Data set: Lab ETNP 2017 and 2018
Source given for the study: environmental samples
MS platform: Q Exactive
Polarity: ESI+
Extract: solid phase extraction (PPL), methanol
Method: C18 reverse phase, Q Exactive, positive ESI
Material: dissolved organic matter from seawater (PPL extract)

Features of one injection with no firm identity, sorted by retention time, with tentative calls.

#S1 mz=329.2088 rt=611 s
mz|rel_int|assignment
329.2083|100|C19H30NaO3+ precursor
142.1307|31|
141.1275|29|C9H17O+
125.0962|17|C8H13O+
126.0995|10|
264.8726|8|
95.0854|8|C7H11+
81.0699|8|C6H9+
123.1166|7|C9H15+
171.1014|5|C9H15O3+
109.1009|5|C8H13+
172.1048|5|
124.1204|4|
311.1990|3|C19H28NaO2+ (loss of H2O)
98.9841|3|
121.1011|2|C9H13+
268.2636|2|
226.8932|2|
282.8831|2|
107.0853|2|C8H11+
83.0854|2|C6H11+
149.0598|2|C9H9O2+
93.0698|2|C7H9+
208.8824|2|
153.0916|2|C9H13O2+
119.0491|2|C8H7O+
254.8912|2|
293.2468|1|
-> Ion formula C19H30NaO3+; adduct and structure open. This ion alone may not settle the call.

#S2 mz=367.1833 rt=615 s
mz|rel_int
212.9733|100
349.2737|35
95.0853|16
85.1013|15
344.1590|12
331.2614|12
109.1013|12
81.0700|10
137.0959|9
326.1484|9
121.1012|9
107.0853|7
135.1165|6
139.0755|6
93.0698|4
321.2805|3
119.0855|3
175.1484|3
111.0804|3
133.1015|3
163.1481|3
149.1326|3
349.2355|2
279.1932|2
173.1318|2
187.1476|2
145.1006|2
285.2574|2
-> By mass alone: 139.0755 C8H11O2+, 137.0959 C9H13O+, 135.1165 C10H15+, 121.1012 C9H13+, 109.1013 C8H13+, 107.0853 C8H11+, 95.0853 C7H11+, 85.1013 C6H13+, 81.0700 C6H9+. Formula: undetermined. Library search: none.

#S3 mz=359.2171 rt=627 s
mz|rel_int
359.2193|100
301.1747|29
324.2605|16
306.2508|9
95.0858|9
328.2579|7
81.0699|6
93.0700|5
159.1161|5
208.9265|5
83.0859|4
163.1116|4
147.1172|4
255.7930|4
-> By mass alone: 163.1116 C11H15O+, 147.1172 C11H15+, 95.0858 C7H11+, 93.0700 C7H9+, 83.0859 C6H11+, 81.0699 C6H9+. Formula: undetermined. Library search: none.

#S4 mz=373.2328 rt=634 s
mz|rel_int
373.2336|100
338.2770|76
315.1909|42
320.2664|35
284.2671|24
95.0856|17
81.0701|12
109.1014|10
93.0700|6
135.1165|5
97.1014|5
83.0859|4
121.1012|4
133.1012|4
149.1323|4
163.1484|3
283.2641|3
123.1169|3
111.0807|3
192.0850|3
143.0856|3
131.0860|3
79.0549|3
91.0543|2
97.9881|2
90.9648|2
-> By mass alone: 135.1165 C10H15+, 133.1012 C10H13+, 121.1012 C9H13+, 109.1014 C8H13+, 97.1014 C7H13+, 95.0856 C7H11+, 93.0700 C7H9+, 83.0859 C6H11+, 81.0701 C6H9+. Formula: undetermined. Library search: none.

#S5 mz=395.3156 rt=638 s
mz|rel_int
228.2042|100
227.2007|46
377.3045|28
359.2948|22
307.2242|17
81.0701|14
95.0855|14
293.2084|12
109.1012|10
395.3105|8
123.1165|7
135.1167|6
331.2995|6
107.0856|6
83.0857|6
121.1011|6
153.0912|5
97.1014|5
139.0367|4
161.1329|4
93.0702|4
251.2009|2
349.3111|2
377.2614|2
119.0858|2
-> Ion formula C24H43O4+; adduct and structure open.

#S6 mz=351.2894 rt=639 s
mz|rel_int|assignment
228.2041|100|
351.2891|54|C22H39O3+ precursor
333.2782|51|C22H37O2+ (loss of H2O)
227.2008|32|C14H27O2+
95.0855|30|C7H11+
81.0700|26|C6H9+
109.1012|21|C8H13+
249.1828|17|
135.1168|17|C10H15+
121.1011|15|C9H13+
93.0699|13|C7H9+
107.0855|13|C8H11+
149.1329|12|C11H17+
149.0234|12|
125.0207|12|
97.1013|10|C7H13+
83.0857|10|C6H11+
263.1973|9|
315.2672|9|C22H35O+ (loss of 2 H2O)
123.1168|9|C9H15+
119.0856|8|C9H11+
133.1009|7|C10H13+
161.1326|7|C12H17+
305.2839|6|C21H37O+ (loss of CH2O2)
105.0699|6|C8H9+
333.2410|6|
79.0544|6|C6H7+
85.0649|6|C5H9O+
-> Ion formula C22H39O3+; adduct and structure open. This scan alone may not settle the call.

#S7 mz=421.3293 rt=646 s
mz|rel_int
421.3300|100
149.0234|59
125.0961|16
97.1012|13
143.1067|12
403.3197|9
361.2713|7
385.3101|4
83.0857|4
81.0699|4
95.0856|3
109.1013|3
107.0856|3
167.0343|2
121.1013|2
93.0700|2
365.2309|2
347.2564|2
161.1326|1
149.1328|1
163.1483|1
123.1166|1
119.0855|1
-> Losses from the precursor: H2O to 403.3197. By mass alone: 143.1067 C8H15O2+, 125.0961 C8H13O+, 97.1012 C7H13+, 95.0856 C7H11+, 83.0857 C6H11+, 81.0699 C6H9+. Ranked ion formulas (unconfirmed): C24H46NaO4+ (93% of fragment height). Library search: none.

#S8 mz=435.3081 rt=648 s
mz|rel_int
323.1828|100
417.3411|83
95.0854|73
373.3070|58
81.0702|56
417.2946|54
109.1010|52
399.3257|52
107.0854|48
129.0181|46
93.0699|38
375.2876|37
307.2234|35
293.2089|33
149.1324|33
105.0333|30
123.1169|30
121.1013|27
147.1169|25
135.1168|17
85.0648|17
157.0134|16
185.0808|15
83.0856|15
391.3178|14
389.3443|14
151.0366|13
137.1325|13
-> Losses from the precursor: CO2 to 391.3178, C2H4O2 to 375.2876. By mass alone: 157.0134 C6H5O5+, 149.1324 C11H17+, 147.1169 C11H15+, 137.1325 C10H17+, 135.1168 C10H15+, 129.0181 C5H5O4+, 123.1169 C9H15+, 121.1013 C9H13+, 109.1010 C8H13+, 107.0854 C8H11+, 95.0854 C7H11+, 93.0699 C7H9+, 85.0648 C5H9O+, 83.0856 C6H11+, 81.0702 C6H9+. Formula: undetermined. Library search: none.
